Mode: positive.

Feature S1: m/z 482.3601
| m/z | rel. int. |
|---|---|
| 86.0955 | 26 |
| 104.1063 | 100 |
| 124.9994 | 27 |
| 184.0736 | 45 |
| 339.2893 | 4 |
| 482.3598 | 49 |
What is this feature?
Probably LPC O-16:0, C24H52NO6P, as [M+H]+. Elutes at 13.1 min.
Peaks:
  482.3598 = C24H53NO6P+ precursor
  124.9994 = C2H6O4P+
  104.1063 = C5H14NO+
  86.0955 = C5H12N+

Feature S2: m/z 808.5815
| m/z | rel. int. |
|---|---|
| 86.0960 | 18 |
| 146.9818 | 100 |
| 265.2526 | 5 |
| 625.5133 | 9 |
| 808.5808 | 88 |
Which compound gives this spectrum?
Probably PC 36:2, C44H84NO8P, as [M+Na]+. Elutes at 15.5 min.
Peaks:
  808.5808 = C44H84NNaO8P+ precursor
  265.2526 = C18H33O+
  146.9818 = C2H5NaO4P+
  86.0960 = C5H12N+

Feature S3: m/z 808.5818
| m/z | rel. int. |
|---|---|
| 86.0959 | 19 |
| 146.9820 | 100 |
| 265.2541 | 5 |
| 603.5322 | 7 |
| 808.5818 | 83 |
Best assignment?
C44H84NNaO8P+; most likely C44H84NO8P as [M+Na]+. No structure assigned. Elutes at 16.0 min.
Peaks:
  808.5818 = C44H84NNaO8P+ precursor
  146.9820 = C2H5NaO4P+
  86.0959 = C5H12N+

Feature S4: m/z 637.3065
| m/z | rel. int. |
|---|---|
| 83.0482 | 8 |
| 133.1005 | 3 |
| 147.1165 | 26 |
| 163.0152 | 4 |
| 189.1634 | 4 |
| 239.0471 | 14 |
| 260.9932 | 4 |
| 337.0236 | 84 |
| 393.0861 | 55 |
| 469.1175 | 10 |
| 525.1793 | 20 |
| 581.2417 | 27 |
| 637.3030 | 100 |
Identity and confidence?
[M+H]+ of C33H50O8P2; best candidate, uncertain: CC(C)(C)c1ccc(OP2(=O)OCC3(CO2)COP(=O)(Oc2ccc(C(C)(C)C)cc2C(C)(C)C)OC3)c(C(C)(C)C)c1. Elutes at 16.7 min.
Peaks:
  637.3030 = C33H51O8P2+ precursor
  581.2417 = C29H43O8P2+ (loss of C4H8)
  525.1793 = C25H35O8P2+
  469.1175 = C21H27O8P2+
  393.0861 = C15H23O8P2+
  189.1634 = C14H21+
  163.0152 = C5H8O4P+
  147.1165 = C11H15+
  83.0482 = C5H7O+
Candidates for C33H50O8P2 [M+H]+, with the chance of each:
  CC(C)(C)c1ccc(OP2(=O)OCC3(CO2)COP(=O)(Oc2ccc(C(C)(C)C)cc2C(C)(C)C)OC3)c(C(C)(C)C)c1: 64%
  none of these: 36%

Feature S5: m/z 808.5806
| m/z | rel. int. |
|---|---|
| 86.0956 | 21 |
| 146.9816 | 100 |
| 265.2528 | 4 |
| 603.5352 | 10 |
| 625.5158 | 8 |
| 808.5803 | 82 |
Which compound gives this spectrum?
Probably PC 36:2, C44H84NO8P, as [M+Na]+. Elutes at 16.1 min.
Peaks:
  808.5803 = C44H84NNaO8P+ precursor
  265.2528 = C18H33O+
  146.9816 = C2H5NaO4P+
  86.0956 = C5H12N+

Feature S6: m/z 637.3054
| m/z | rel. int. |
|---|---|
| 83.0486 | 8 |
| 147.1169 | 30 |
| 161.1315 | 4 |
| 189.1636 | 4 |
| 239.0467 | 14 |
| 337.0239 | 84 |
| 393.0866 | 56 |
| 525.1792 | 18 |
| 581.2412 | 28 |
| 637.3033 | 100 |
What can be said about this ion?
[M+H]+ of C33H50O8P2; best candidate, uncertain: CC(C)(C)c1ccc(OP2(=O)OCC3(CO2)COP(=O)(Oc2ccc(C(C)(C)C)cc2C(C)(C)C)OC3)c(C(C)(C)C)c1. Elutes at 16.6 min.
Peaks:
  637.3033 = C33H51O8P2+ precursor
  581.2412 = C29H43O8P2+ (loss of C4H8)
  525.1792 = C25H35O8P2+
  393.0866 = C15H23O8P2+
  189.1636 = C14H21+
  161.1315 = C12H17+
  147.1169 = C11H15+
  83.0486 = C5H7O+
Candidates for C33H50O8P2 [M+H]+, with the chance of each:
  CC(C)(C)c1ccc(OP2(=O)OCC3(CO2)COP(=O)(Oc2ccc(C(C)(C)C)cc2C(C)(C)C)OC3)c(C(C)(C)C)c1: 63%
  none of these: 37%

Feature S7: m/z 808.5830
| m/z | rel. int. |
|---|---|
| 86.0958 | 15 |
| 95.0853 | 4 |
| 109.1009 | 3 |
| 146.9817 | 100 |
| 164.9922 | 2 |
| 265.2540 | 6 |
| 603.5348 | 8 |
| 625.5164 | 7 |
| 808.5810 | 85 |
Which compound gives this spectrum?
C44H84NNaO8P+; most likely C44H84NO8P as [M+Na]+. No structure assigned. Elutes at 16.8 min.
Peaks:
  808.5810 = C44H84NNaO8P+ precursor
  146.9817 = C2H5NaO4P+
  95.0853 = C7H11+
  86.0958 = C5H12N+

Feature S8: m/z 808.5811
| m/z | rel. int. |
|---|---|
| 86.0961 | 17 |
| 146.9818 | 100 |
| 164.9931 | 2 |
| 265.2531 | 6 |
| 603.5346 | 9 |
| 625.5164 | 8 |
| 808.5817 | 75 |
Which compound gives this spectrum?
C44H84NNaO8P+; most likely C44H84NO8P as [M+Na]+. No structure assigned. Elutes at 15.6 min.
Peaks:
  808.5817 = C44H84NNaO8P+ precursor
  146.9818 = C2H5NaO4P+
  86.0961 = C5H12N+

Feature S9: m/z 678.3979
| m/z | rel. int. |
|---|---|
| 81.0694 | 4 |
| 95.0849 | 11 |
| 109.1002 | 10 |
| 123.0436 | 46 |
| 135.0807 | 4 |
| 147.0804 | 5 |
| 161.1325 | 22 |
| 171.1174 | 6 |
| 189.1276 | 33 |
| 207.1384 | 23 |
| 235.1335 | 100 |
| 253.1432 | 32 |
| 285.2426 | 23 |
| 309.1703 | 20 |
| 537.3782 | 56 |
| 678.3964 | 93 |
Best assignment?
Precursor loses C2H8NO4P to 537.3782. Small ions: 161.1325 C12H17+, 109.1002 C8H13+, 95.0849 C7H11+. Elutes at 13.1 min.

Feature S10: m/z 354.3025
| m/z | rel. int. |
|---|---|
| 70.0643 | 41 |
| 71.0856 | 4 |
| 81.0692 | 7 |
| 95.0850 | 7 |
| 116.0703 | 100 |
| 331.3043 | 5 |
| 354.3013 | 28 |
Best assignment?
[M+H]+ of C21H39NO3; probably N-Palmitoyl proline, CCCCCCCCCCCCCCCC(=O)N1CCCC1C(=O)O or a near isomer. Class: Carboxylic acids and derivatives. Elutes at 16.1 min.
Peaks:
  354.3013 = C21H40NO3+ precursor
  116.0703 = C5H10NO2+
  95.0850 = C7H11+
  81.0692 = C6H9+
  70.0643 = C4H8N+
Candidates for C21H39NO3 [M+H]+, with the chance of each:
  N-Palmitoyl proline, CCCCCCCCCCCCCCCC(=O)N1CCCC1C(=O)O: 78%
  none of these: 22%

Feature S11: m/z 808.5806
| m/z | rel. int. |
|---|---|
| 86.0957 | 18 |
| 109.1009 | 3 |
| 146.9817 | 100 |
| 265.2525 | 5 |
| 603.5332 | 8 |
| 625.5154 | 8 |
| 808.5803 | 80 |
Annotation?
C44H84NNaO8P+; most likely C44H84NO8P as [M+Na]+. No structure assigned. Elutes at 15.8 min.
Peaks:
  808.5803 = C44H84NNaO8P+ precursor
  603.5332 = C39H71O4+
  265.2525 = C18H33O+
  146.9817 = C2H5NaO4P+
  86.0957 = C5H12N+

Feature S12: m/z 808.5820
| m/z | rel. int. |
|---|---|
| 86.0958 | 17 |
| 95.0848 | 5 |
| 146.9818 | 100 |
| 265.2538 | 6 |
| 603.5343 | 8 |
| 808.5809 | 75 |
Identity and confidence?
C44H84NNaO8P+; most likely C44H84NO8P as [M+Na]+. No structure assigned. Elutes at 16.1 min.
Peaks:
  808.5809 = C44H84NNaO8P+ precursor
  146.9818 = C2H5NaO4P+
  95.0848 = C7H11+
  86.0958 = C5H12N+

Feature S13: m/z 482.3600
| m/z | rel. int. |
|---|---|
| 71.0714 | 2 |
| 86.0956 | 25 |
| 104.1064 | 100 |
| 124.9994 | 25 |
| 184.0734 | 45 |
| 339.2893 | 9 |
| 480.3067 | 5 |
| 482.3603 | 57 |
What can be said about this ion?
Probably LPC O-16:0, C24H52NO6P, as [M+H]+. Elutes at 13.0 min.
Peaks:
  482.3603 = C24H53NO6P+ precursor
  339.2893 = C21H39O3+
  184.0734 = C5H15NO4P+
  124.9994 = C2H6O4P+
  104.1064 = C5H14NO+
  86.0956 = C5H12N+

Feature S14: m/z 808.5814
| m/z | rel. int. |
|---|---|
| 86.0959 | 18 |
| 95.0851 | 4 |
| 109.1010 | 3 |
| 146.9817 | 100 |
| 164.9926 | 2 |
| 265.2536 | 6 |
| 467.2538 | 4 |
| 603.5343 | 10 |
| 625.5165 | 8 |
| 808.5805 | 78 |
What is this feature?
C44H84NNaO8P+; most likely C44H84NO8P as [M+Na]+. No structure assigned. Elutes at 16.8 min.
Peaks:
  808.5805 = C44H84NNaO8P+ precursor
  146.9817 = C2H5NaO4P+
  86.0959 = C5H12N+

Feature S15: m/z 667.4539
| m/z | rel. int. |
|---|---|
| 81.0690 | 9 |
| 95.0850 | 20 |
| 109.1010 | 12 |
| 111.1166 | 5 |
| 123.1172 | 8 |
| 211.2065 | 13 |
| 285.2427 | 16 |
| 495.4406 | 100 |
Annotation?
C34H68O10P+; most likely C34H67O10P as [M+H]+. No structure assigned. Elutes at 17.4 min.
Peaks:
  495.4406 = C31H59O4+
  285.2427 = C17H33O3+
  123.1172 = C9H15+
  111.1166 = C8H15+
  109.1010 = C8H13+
  95.0850 = C7H11+
  81.0690 = C6H9+

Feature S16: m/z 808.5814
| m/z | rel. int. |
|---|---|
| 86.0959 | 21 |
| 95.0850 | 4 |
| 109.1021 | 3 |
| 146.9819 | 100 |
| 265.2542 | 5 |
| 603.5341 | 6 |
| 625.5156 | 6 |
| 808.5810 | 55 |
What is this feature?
C44H84NNaO8P+; most likely C44H84NO8P as [M+Na]+. No structure assigned. Elutes at 15.3 min.
Peaks:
  808.5810 = C44H84NNaO8P+ precursor
  146.9819 = C2H5NaO4P+
  86.0959 = C5H12N+

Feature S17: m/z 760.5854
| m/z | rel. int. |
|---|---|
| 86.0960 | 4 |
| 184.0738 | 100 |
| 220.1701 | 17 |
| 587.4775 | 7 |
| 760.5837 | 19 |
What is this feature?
C42H83NO8P+; most likely C42H82NO8P as [M+H]+. No structure assigned. Elutes at 16.6 min.
Peaks:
  760.5837 = C42H83NO8P+ precursor
  587.4775 = C34H68O5P+
  184.0738 = C12H10NO+
  86.0960 = C5H12N+

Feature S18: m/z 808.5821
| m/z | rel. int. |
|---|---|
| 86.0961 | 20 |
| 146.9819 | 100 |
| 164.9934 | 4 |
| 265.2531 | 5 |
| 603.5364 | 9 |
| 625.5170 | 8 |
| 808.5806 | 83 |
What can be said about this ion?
C44H84NNaO8P+; most likely C44H84NO8P as [M+Na]+. No structure assigned. Elutes at 15.8 min.
Peaks:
  808.5806 = C44H84NNaO8P+ precursor
  146.9819 = C2H5NaO4P+
  86.0961 = C5H12N+

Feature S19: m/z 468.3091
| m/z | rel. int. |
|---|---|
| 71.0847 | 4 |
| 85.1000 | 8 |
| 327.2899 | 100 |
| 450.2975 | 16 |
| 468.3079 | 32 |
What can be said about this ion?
The ion is C22H47NO7P+. Elutes at 13.3 min.

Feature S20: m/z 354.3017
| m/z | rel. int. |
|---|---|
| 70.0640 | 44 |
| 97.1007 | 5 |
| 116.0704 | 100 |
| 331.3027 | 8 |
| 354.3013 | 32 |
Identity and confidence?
Tentatively N-Palmitoyl proline, CCCCCCCCCCCCCCCC(=O)N1CCCC1C(=O)O or a related isomer (C21H39NO3, [M+H]+). Class: Carboxylic acids and derivatives. Elutes at 16.0 min.
Peaks:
  354.3013 = C21H40NO3+ precursor
  116.0704 = C5H10NO2+
  97.1007 = C7H13+
  70.0640 = C4H8N+
Candidates, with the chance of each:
  N-Palmitoyl proline, CCCCCCCCCCCCCCCC(=O)N1CCCC1C(=O)O as [M+H]+: 55%
  Ser-C18:0, CCCCCCCCCCCCCCCCCC(=O)NC(CO)C(=O)O as [M+H-H2O]+: 15%
  none of these: 30%

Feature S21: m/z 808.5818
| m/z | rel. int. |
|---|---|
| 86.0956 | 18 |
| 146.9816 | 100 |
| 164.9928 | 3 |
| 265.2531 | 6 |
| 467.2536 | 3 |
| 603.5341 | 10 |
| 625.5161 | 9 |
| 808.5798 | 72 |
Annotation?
C44H84NNaO8P+; most likely C44H84NO8P as [M+Na]+. No structure assigned. Class: Glycerophospholipids. Elutes at 15.6 min.
Peaks:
  808.5798 = C44H84NNaO8P+ precursor
  146.9816 = C2H5NaO4P+
  86.0956 = C5H12N+

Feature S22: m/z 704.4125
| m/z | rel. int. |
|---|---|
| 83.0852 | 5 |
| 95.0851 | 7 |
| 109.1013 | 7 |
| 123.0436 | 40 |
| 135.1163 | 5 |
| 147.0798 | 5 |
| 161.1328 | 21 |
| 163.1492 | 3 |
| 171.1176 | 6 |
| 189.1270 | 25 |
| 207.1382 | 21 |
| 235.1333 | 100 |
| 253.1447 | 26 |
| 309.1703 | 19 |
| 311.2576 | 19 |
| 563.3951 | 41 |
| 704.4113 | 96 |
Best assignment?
Tentatively the lipid PE 30:4;O3 (C35H62NO11P, [M+H]+). Elutes at 13.4 min.
Peaks:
  704.4113 = C35H63NO11P+ precursor
  311.2576 = C19H35O3+
  309.1703 = C20H23NO2+•
  253.1447 = C17H19NO+•
  189.1270 = C13H17O+
  147.0798 = C10H11O+
  135.1163 = C10H15+
  123.0436 = C7H7O2+
  109.1013 = C8H13+
  95.0851 = C7H11+
  83.0852 = C6H11+

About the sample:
Source: Pleionea
MS platform: impact II
This injection: strain: CnH1-48; medium: broth; extract: Lyophilized
Title: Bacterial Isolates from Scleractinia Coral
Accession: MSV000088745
